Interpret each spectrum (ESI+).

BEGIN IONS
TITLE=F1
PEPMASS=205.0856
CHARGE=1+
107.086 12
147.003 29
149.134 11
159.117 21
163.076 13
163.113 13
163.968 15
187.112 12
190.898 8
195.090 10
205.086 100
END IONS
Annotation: Tentative composition C12H13O3+. This scan alone may not settle the call. RT = 1808 s

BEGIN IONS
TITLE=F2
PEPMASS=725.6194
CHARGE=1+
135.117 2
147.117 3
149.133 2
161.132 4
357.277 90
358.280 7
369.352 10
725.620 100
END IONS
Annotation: Tentatively the lipid CE 22:3 (C49H82O2, [M+Na]+). Estimated probability 0.76. RT = 1767 s.
Peak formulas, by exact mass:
  m/z 725.620 precursor
  m/z 369.352 C27H45+
  m/z 357.277 C22H38NaO2+

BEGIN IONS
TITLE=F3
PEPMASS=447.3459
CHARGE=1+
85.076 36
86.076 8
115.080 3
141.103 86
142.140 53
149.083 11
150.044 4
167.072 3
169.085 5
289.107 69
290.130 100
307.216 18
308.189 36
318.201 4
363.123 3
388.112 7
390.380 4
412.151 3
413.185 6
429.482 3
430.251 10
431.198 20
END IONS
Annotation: Tentative composition C28H47O4+. This scan alone may not settle the call. Much of the strong signal is not assigned to this ion. RT = 1804 s

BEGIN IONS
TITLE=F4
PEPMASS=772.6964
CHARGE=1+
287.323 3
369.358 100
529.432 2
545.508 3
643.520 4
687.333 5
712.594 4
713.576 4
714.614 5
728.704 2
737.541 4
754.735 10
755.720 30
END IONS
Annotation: Tentative composition C53H90NO2+. RT = 1782 s

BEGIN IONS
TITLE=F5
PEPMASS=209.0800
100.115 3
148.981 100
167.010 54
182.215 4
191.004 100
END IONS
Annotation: Tentative composition C11H13O4+. This scan alone may not settle the call. Much of the strong signal is not assigned to this ion. RT = 1784 s

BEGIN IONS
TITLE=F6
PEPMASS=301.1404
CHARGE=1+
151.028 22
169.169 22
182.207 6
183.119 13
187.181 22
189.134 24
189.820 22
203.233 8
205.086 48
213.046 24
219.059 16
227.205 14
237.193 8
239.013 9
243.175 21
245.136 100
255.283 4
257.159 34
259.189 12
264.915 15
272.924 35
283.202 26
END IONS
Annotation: Ion formula C16H22NaO4+; adduct and structure open. This ion alone may not settle the call. Much of the strong signal is not assigned to this ion. RT = 1831 s

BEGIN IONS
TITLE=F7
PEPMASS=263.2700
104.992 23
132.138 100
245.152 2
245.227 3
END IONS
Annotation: Tentative composition C14H35N2O2+. Estimated probability 0.74. RT = 1805 s.
Peak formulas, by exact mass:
  m/z 132.138 C7H18NO+

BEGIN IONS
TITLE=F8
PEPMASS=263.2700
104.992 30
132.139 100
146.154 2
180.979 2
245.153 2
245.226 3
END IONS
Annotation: Tentative composition C14H35N2O2+. Estimated probability 0.74. RT = 1849 s.
Peak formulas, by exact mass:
  m/z 132.139 C7H18NO+

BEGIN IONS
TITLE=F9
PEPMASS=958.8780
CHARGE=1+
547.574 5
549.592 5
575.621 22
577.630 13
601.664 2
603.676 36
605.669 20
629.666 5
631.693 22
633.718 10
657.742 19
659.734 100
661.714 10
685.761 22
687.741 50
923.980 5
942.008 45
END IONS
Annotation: Tentative composition C61H116NO6+. RT = 1769 s

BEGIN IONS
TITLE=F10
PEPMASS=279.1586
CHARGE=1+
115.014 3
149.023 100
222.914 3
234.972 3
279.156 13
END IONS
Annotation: Ion C16H23O4+, likely [M+H]+ of C16H22O4; structure open. Likely class: Benzene and substituted derivatives. Estimated probability 0.78. RT = 1807 s.
Chance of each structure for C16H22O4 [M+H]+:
  Dibutyl phthalate, CCCCOC(=O)c1ccccc1C(=O)OCCCC, p=0.27
  Octyl hydrogen phthalate, CCCCCCCCOC(=O)c1ccccc1C(=O)O, p=0.07
  Diisobutyl phthalate, CC(C)COC(=O)c1ccccc1C(=O)OCC(C)C, p=0.06
  something else, p=0.60
Peak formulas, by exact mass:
  m/z 279.156 precursor
  m/z 149.023 C8H5O3+

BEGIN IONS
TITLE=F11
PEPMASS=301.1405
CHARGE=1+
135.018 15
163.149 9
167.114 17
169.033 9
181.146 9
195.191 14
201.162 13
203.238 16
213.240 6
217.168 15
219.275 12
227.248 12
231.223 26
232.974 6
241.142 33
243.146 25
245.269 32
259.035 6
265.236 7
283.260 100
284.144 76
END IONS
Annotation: Ion formula C16H22NaO4+; adduct and structure open. This ion alone may not settle the call. RT = 1807 s

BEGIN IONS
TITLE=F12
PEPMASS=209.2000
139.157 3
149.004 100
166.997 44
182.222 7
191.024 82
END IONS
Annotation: Reads as siloxane background ion. This scan alone may not settle the call. Estimated probability 0.93. RT = 1834 s

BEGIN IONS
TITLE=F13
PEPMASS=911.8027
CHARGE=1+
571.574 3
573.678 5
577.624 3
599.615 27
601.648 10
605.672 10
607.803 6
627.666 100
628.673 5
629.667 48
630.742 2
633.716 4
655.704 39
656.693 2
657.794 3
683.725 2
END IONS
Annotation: Ion formula C57H108NaO6+; adduct and structure open. This scan alone may not settle the call. RT = 1771 s

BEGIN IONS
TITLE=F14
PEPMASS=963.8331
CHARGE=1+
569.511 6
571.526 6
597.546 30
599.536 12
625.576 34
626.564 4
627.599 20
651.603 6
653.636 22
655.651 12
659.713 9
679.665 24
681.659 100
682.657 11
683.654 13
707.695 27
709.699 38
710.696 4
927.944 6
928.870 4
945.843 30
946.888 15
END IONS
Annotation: Tentative composition C61H112NaO6+. This scan alone may not settle the call. RT = 1770 s

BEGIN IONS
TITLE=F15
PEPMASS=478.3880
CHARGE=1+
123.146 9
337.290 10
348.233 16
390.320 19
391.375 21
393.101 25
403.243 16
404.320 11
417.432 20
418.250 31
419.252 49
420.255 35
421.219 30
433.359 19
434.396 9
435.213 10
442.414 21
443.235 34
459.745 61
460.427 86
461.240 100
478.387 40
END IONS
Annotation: Tentative composition C29H52NO4+. This scan alone may not settle the call. Much of the strong signal is not assigned to this ion. RT = 1825 s

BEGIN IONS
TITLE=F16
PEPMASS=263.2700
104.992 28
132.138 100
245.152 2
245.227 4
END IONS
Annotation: Tentative composition C14H35N2O2+. Estimated probability 0.74. RT = 1828 s.
Peak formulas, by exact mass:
  m/z 132.138 C7H18NO+

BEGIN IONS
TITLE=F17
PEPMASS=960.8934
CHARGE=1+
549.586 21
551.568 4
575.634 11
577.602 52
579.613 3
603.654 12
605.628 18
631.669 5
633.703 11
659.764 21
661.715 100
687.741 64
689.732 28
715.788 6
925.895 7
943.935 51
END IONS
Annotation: Tentative composition C61H118NO6+. This scan alone may not settle the call. RT = 1811 s

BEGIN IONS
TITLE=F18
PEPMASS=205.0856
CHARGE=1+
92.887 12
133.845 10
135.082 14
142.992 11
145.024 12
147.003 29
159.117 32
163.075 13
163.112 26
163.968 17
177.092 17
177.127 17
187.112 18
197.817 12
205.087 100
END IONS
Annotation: Ion formula C12H13O3+; adduct and structure open. This scan alone may not settle the call. RT = 1831 s

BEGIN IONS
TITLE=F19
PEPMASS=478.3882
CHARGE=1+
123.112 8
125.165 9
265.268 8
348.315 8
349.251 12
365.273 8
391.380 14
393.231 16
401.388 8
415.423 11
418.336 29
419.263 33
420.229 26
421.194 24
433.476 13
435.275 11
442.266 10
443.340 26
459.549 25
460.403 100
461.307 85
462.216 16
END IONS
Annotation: Tentative composition C29H52NO4+. Much of the strong signal is not assigned to this ion. RT = 1800 s

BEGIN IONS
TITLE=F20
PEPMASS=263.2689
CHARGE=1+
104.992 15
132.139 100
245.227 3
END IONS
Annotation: Tentative composition C14H35N2O2+. Estimated probability 0.74. RT = 1780 s.
Peak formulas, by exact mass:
  m/z 132.139 C7H18NO+

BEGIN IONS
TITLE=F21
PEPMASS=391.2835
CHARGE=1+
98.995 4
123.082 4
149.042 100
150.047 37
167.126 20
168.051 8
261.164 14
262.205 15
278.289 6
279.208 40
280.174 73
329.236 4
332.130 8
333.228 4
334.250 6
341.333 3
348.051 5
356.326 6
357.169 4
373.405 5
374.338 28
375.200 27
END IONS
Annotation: Ion formula C24H39O4+; adduct and structure open. This scan alone may not settle the call. Much of the strong signal is not assigned to this ion. RT = 1780 s

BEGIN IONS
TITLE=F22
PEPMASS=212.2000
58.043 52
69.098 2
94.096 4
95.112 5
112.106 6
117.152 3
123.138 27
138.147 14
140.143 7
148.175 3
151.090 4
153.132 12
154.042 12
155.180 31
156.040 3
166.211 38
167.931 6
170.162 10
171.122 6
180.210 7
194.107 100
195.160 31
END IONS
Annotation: Tentative composition C13H26NO+. This scan alone may not settle the call. Much of the strong signal is not assigned to this ion. RT = 1794 s

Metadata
Species: Homo sapiens
Mass spectrometer: LTQ Orbitrap Velos
Study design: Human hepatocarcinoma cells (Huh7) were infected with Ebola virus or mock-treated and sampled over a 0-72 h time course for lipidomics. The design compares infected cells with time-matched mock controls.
Run details: treatment: Ebola virus infection; extract: chloroform/methanol lipid phase (MPLEx); time: 8 h; material: hepatocarcinoma cell line cells; method: lipidomics LC-MS/MS positive mode, LTQ Orbitrap Velos
Project: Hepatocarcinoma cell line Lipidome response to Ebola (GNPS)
Tags: omics, lipidomics, Ebola
Accession: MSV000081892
